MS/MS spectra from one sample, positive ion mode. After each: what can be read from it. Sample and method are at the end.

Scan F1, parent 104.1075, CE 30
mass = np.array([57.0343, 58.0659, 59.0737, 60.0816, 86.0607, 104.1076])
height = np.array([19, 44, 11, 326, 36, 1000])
[M]+ of C5H14NO, probably Choline, C[N+](C)(C)CCO. The spectrum may be mixed. RT = 10.4 min.
Peak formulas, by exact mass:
  m/z 104.1076 C5H14NO+ precursor
  m/z 60.0816 C3H10N+ protonated trimethylamine
  m/z 58.0659 C3H8N+ dimethyliminium
  m/z 57.0343 C3H5O+ (loss of C2H9N)
Possible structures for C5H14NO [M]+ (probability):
  Choline, C[N+](C)(C)CCO, p=0.89
  not listed, p=0.11

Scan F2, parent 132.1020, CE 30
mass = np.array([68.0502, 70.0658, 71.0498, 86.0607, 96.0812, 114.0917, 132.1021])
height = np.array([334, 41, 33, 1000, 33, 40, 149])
[M+H]+ of C6H13NO2; a weak lead is Leucine, CC(C)CC(N)C(=O)O or something close to it. Class: Carboxylic acids and derivatives. The spectrum may be mixed. RT = 10.3 min.
Peak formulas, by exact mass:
  m/z 132.1021 C6H14NO2+ precursor
  m/z 86.0607 C4H8NO+ (loss of C2H6O)
  m/z 70.0658 C4H8N+ (loss of C2H6O2)
  m/z 68.0502 C4H6N+ (loss of C2H8O2)
Possible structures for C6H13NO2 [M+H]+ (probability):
  Leucine, CC(C)CC(N)C(=O)O, p=0.54
  Isoleucine, CCC(C)C(N)C(=O)O, p=0.04
  not listed, p=0.42

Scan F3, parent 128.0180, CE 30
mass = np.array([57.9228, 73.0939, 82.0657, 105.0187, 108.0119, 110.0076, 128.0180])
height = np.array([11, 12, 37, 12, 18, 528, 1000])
Best ion formula, uncertain: C2H7FNO2S+. RT = 10.2 min.
Peak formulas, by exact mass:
  m/z 128.0180 C2H7FNO2S+ precursor
  m/z 110.0076 C2H5FNOS+ (loss of H2O)
Possible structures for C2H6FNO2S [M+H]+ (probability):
  2-aminoethanesulfonyl fluoride, NCCS(=O)(=O)F, p=0.33
  not listed, p=0.67

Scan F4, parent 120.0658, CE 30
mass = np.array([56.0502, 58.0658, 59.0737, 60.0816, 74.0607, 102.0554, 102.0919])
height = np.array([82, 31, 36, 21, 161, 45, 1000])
[M+H]+ of C4H9NO3, probably threonine, CC(O)C(N)C(=O)O. The spectrum may be mixed. RT = 10.4 min

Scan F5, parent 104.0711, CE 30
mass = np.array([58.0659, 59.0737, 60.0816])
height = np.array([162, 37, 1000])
Likely formula C4H9NO2 ([M+H]+, ion C4H10NO2+). The spectrum may be mixed. RT = 10.3 min.
Peak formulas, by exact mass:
  m/z 60.0816 C3H10N+ (loss of CO2)
  m/z 58.0659 C3H8N+ (loss of CH2O2)

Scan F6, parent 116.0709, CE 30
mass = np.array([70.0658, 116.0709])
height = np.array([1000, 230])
Proline, O=C(O)C1CCCN1; C5H9NO2, [M+H]+. No standard was run. Class: Carboxylic acids and derivatives. This scan alone may not settle the call. RT = 10.1 min.
Peak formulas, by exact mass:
  m/z 116.0709 C5H10NO2+ precursor
  m/z 70.0658 C4H8N+ pyrrolinium (proline/pyrrolidine immonium)
Possible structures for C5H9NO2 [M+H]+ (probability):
  Proline, O=C(O)C1CCCN1, p=0.90
  not listed, p=0.10

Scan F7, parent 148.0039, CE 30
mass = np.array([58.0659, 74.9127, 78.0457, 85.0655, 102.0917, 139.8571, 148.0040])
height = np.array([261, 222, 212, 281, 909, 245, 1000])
Best ion formula, uncertain: C2H7NNaO3S+. This scan alone may not settle the call. RT = 10.2 min

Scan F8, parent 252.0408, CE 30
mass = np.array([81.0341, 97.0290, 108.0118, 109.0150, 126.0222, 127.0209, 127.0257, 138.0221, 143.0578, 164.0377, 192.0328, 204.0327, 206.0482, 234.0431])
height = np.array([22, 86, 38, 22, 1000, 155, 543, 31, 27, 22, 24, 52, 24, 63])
Best ion formula, uncertain: C4H15N2O6S2+. The selected precursor is its M+1 isotope peak. RT = 10.2 min

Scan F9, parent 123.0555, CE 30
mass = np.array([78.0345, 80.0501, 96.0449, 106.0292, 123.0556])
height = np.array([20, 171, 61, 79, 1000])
Likely Nicotinamide, NC(=O)c1cccnc1 or a close isomer (C6H6N2O, [M+H]+). RT = 10.4 min.
Peak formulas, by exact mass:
  m/z 123.0556 C6H7N2O+ precursor
  m/z 106.0292 C6H4NO+ (loss of NH3)
  m/z 96.0449 C5H6NO+ (loss of HCN)
  m/z 80.0501 C5H6N+ (loss of HNCO)
  m/z 78.0345 C5H4N+ (loss of CH3NO)
Possible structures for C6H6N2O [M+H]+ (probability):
  Nicotinamide, NC(=O)c1cccnc1, p=0.45
  not listed, p=0.55

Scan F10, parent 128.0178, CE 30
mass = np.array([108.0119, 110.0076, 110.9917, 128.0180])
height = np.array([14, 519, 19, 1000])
Best ion formula, uncertain: C2H7FNO2S+. RT = 10.2 min.
Peak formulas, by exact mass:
  m/z 128.0180 C2H7FNO2S+ precursor
  m/z 110.0076 C2H5FNOS+ (loss of H2O)
Possible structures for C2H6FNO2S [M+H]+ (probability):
  2-aminoethanesulfonyl fluoride, NCCS(=O)(=O)F, p=0.33
  not listed, p=0.67

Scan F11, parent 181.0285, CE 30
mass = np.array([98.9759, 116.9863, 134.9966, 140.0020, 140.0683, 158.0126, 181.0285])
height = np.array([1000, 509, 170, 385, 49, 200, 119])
Probably not a sample metabolite as such: calcium adduct ion, CaC6H9N2O2+. RT = 10.1 min

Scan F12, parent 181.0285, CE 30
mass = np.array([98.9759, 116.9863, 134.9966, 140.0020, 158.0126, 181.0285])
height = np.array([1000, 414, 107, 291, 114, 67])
Probably not a sample metabolite as such: calcium adduct ion, CaC6H9N2O2+. RT = 10.4 min

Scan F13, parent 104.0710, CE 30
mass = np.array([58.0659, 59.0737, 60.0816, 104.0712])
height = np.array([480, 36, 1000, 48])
Likely formula C4H9NO2 ([M+H]+, ion C4H10NO2+). The spectrum may be mixed. RT = 10.1 min.
Peak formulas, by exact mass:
  m/z 104.0712 C4H10NO2+ precursor
  m/z 60.0816 C3H10N+ (loss of CO2)
  m/z 58.0659 C3H8N+ (loss of CH2O2)

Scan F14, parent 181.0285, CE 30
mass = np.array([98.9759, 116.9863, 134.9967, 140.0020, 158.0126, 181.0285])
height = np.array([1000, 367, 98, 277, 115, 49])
Probably not a sample metabolite as such: calcium adduct ion, CaC6H9N2O2+. RT = 10.3 min

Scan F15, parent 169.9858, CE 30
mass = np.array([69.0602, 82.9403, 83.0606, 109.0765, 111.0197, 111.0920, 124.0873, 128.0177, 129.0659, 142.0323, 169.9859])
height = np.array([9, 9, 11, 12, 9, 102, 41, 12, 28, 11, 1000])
No annotation. RT = 10.3 min

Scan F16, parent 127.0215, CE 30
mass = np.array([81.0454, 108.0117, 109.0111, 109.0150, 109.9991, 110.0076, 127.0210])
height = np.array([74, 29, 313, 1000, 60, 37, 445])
Mass differences fit H2O to 109.0111. Small ions: 81.0454 C4H5N2+. The spectrum may be mixed. RT = 10.1 min

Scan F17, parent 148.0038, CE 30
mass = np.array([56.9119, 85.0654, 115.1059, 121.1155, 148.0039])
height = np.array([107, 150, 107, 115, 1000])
Best ion formula, uncertain: C2H7NNaO3S+. This scan alone may not settle the call. RT = 10.2 min

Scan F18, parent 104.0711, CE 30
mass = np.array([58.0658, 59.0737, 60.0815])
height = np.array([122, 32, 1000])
Likely formula C4H9NO2 ([M+H]+, ion C4H10NO2+). The spectrum may be mixed. RT = 10.4 min.
Peak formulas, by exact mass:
  m/z 60.0815 C3H10N+ (loss of CO2)
  m/z 58.0658 C3H8N+ (loss of CH2O2)

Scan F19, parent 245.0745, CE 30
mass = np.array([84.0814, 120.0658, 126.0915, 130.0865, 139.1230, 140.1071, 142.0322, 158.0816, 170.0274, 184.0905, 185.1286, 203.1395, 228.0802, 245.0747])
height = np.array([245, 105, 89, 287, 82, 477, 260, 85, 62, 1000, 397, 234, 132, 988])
Small ions: 120.0658 C4H10NO3+. The spectrum may be mixed. RT = 10.3 min

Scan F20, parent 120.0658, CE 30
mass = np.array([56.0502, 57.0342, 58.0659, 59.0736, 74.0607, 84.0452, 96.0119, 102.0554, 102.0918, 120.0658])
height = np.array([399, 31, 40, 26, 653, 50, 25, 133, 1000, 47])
Likely formula C4H9NO3 ([M+H]+, ion C4H10NO3+). Class: Carboxylic acids and derivatives. RT = 10.3 min.
Peak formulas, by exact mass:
  m/z 120.0658 C4H10NO3+ precursor
  m/z 102.0554 C4H8NO2+ (loss of H2O)
  m/z 84.0452 C4H6NO+ (loss of 2 H2O)
  m/z 74.0607 C3H8NO+ (loss of CH2O2)
  m/z 56.0502 C3H6N+ (loss of CH2O2 + H2O)
Possible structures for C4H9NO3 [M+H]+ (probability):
  threonine, CC(O)C(N)C(=O)O, p=0.15
  not listed, p=0.85

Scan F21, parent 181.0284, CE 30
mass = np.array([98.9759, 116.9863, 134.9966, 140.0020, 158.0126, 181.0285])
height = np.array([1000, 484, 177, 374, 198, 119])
Probably not a sample metabolite as such: calcium adduct ion, CaC6H9N2O2+. RT = 10.2 min

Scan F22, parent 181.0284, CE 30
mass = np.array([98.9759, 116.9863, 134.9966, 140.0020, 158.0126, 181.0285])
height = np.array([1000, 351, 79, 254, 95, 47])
Probably not a sample metabolite as such: calcium adduct ion, CaC6H9N2O2+. RT = 10.3 min

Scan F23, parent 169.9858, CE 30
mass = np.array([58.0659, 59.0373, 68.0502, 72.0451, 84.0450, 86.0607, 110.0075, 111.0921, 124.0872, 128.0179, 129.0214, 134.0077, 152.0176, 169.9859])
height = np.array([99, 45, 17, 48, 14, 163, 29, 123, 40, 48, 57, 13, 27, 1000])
No confident match or formula. RT = 10.2 min

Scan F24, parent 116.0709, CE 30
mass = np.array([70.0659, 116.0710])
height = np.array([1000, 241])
Proline, O=C(O)C1CCCN1; C5H9NO2, [M+H]+. No standard was run. Class: Carboxylic acids and derivatives. This scan alone may not settle the call. RT = 10.2 min.
Peak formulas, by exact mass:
  m/z 116.0710 C5H10NO2+ precursor
  m/z 70.0659 C4H8N+ pyrrolinium (proline/pyrrolidine immonium)
Possible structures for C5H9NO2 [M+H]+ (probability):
  Proline, O=C(O)C1CCCN1, p=0.90
  not listed, p=0.10

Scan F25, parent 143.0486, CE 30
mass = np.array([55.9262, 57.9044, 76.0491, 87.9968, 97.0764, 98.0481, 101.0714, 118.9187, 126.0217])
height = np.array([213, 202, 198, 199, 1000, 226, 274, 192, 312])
The ion is C2H11N2O3S+. This scan alone may not settle the call. Much of the strong signal is not assigned to this ion. RT = 10.2 min

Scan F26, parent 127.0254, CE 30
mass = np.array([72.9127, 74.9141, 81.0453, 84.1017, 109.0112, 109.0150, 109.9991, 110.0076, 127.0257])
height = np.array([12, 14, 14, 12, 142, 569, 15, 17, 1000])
The ion is C2H8NO3S+. The selected precursor is its M+1 isotope peak. RT = 10.2 min

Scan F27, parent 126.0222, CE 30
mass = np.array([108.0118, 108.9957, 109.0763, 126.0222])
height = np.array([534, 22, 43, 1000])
Likely Taurine, NCCS(=O)(=O)O or a close isomer (C2H7NO3S, [M+H]+). Class: Organic sulfonic acids and derivatives. RT = 10.3 min.
Peak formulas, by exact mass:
  m/z 126.0222 C2H8NO3S+ precursor
  m/z 108.9957 C2H5O3S+ (loss of NH3)
  m/z 108.0118 C2H6NO2S+ (loss of H2O)
Possible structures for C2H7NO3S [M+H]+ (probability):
  Taurine, NCCS(=O)(=O)O, p=0.47
  not listed, p=0.53

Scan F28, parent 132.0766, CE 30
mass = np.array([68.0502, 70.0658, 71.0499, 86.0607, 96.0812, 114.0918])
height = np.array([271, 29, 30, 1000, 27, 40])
Likely formula C4H9N3O2 ([M+H]+, ion C4H10N3O2+). The spectrum may be mixed. RT = 10.3 min

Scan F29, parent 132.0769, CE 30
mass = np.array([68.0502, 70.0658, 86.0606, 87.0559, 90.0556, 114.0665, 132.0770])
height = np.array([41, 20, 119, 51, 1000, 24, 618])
[M+H]+ of C4H9N3O2, probably Creatine, CN(CC(=O)O)C(=N)N. Class: Carboxylic acids and derivatives. RT = 10.4 min.
Peak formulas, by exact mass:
  m/z 132.0770 C4H10N3O2+ precursor
  m/z 90.0556 C3H8NO2+ (loss of CH2N2)
  m/z 87.0559 C3H7N2O+ (loss of CH3NO)
Possible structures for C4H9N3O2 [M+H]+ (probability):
  Creatine, CN(CC(=O)O)C(=N)N, p=0.87
  not listed, p=0.13

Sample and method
Species: Mus musculus
Instrument: Thermo Q Exactive HF-X Orbitrap
Study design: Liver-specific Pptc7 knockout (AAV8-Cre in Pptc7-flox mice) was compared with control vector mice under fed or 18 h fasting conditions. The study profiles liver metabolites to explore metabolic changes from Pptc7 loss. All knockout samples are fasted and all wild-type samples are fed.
Genotype: hepatic Pptc7 knockout
Treatment: fasting 18 h
Material: Liver
Method: HILIC positive mode
Extract: acetonitrile/methanol/water 4/4/2
Data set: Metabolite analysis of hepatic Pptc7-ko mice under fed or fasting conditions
